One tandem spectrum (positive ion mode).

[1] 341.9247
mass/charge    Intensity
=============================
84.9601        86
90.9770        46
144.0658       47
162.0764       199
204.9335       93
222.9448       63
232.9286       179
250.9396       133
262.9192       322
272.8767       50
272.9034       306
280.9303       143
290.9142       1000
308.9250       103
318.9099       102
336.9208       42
Reads as inorganic or metal-containing ion. Observed at 0.6 min.

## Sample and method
Source given for the study: environmental samples
Instrument: Q Exactive
Material: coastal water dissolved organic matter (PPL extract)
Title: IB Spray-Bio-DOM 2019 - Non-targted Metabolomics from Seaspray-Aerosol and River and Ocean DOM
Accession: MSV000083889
